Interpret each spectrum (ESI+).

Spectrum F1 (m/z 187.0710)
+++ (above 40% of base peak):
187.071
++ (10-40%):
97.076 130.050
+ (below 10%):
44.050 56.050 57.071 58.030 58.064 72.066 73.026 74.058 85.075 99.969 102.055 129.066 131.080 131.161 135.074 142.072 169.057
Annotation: Composition C7H11N2O4+; not identified further. A better scan would help confirm this. Confidence 0.97. Eluted at 3600 s.
Annotated peaks: 187.071 C7H11N2O4+ (precursor); 131.080 C5H11N2O2+ (loss of C2O2); 130.050 C5H8NO3+ (loss of C2H3NO); 129.066 C5H9N2O2+ (loss of C2H2O2); 102.055 C4H8NO2+ (loss of C3H3NO2); 97.076 C5H9N2+ (loss of C2H2O4); 85.075 C4H9N2+; 58.030 C2H4NO+; 57.071 C4H9+; 56.050 C3H6N+

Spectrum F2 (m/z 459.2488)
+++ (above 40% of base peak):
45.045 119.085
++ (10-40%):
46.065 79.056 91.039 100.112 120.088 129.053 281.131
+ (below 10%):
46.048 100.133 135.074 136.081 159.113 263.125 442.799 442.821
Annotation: Small ions: 119.085 C9H11+, 100.112 C6H14N+, 91.039 C3H7O3+, 46.065 C2H8N+. Eluted at 3611 s.

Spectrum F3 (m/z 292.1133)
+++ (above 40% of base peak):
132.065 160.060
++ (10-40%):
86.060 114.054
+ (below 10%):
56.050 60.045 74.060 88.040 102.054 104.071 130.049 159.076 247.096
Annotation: Tentatively NC(=O)CN(CCN(CC(=O)O)CC(=O)O)CC(=O)O (C10H17N3O7, [M+H]+). Class: Carboxylic acids and derivatives. Confidence 0.69. Eluted at 3596 s.
Annotated peaks: 160.060 C6H10NO4+; 159.076 C6H11N2O3+; 132.065 C5H10NO3+; 130.049 C5H8NO3+; 114.054 C5H8NO2+; 88.040 C3H6NO2+; 86.060 C4H8NO+; 74.060 C3H8NO+
Possible structures for C10H17N3O7 [M+H]+ (probability): NC(=O)CN(CCN(CC(=O)O)CC(=O)O)CC(=O)O: 0.69; other: 0.31

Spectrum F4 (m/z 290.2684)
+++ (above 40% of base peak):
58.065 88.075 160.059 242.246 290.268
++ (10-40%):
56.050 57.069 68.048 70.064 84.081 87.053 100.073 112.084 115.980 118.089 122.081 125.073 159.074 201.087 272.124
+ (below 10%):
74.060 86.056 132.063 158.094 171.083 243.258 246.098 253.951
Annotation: Tentative composition C16H36NO3+. Eluted at 3609 s.

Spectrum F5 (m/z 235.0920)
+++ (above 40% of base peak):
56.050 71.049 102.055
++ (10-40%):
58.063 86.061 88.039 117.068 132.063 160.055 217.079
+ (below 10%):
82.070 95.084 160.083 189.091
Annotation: Tentatively Ethylenediaminetriacetic acid, O=C(O)CNCCN(CC(=O)O)CC(=O)O (C8H14N2O6, [M+H]+). Class: Carboxylic acids and derivatives. A better scan would help confirm this. Confidence 0.66. Eluted at 3609 s.
Annotated peaks: 102.055 C4H8NO2+; 88.039 C3H6NO2+; 71.049 C4H7O+; 56.050 C3H6N+
Possible structures for C8H14N2O6 [M+H]+ (probability): Ethylenediaminetriacetic acid, O=C(O)CNCCN(CC(=O)O)CC(=O)O: 0.66; other: 0.34

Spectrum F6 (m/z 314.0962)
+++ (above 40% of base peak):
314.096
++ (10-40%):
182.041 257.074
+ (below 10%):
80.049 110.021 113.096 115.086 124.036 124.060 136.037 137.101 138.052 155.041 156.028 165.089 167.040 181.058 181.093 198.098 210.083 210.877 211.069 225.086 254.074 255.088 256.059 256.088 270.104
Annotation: Tentatively NC(=O)CN(CCN(CC(=O)O)CC(=O)O)CC(=O)O (C10H17N3O7, [M+Na]+). Class: Carboxylic acids and derivatives. Confidence 0.51. Eluted at 3592 s.
Annotated peaks: 314.096 C10H17N3NaO7+ (precursor); 270.104 C9H17N3NaO5+ (loss of CO2); 257.074 C8H14N2NaO6+ (loss of C2H3NO); 254.074 C8H13N3NaO5+ (loss of C2H4O2); 225.086 C10H13N2O4+ (loss of H4NNaO3); 211.069 C7H12N2NaO4+; 181.058 C6H10N2NaO3+; 165.089 C8H14NaO2+; 156.028 C6H6NO4+; 138.052 C5H9NNaO2+; 136.037 C5H7NNaO2+; 124.060 C3H10NO4+; 115.086 C5H11N2O+; 113.096 C7H13O+; 110.021 C3H5NNaO2+; 80.049 C5H6N+
Possible structures for C10H17N3O7 [M+Na]+ (probability): NC(=O)CN(CCN(CC(=O)O)CC(=O)O)CC(=O)O: 0.51; O=C(O)CNC(=O)CNCCN(CC(=O)O)CC(=O)O (in silico): 0.04; other: 0.45

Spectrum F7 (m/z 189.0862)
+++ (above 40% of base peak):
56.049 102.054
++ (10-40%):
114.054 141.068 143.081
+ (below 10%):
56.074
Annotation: Ion C7H13N2O4+, likely [M+H]+ of C7H12N2O4; structure open. Class: Carboxylic acids and derivatives. Confidence 0.83. Eluted at 3604 s.
Annotated peaks: 143.081 C6H11N2O2+ (loss of CH2O2); 114.054 C5H8NO2+ (loss of C2H5NO2); 102.054 C4H8NO2+ (loss of C3H5NO2); 56.049 C3H6N+
Possible structures for C7H12N2O4 [M+H]+ (probability): 2-[3-(carboxymethyl)imidazolidin-1-yl]acetic acid, O=C(O)CN1CCN(CC(=O)O)C1: 0.35; other: 0.65

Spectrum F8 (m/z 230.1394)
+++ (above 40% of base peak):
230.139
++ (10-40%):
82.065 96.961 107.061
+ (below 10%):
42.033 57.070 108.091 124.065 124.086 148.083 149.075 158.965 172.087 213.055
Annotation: Composition C12H16N5+; not identified further. Class: Diazines. A better scan would help confirm this. Confidence 0.92. Eluted at 3607 s.
Annotated peaks: 230.139 C12H16N5+ (precursor); 172.087 C10H10N3+ (loss of C2H6N2); 124.086 C6H10N3+; 107.061 C6H7N2+; 82.065 C5H8N+; 57.070 C4H9+; 42.033 C2H4N+

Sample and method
Organism: Homo sapiens
Mass spectrometer: 6545 Q-TOF LC/MS
Run details: dose: 2 uL injection
Title: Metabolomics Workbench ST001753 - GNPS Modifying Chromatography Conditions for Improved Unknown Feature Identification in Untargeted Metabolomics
Keywords: GNPS
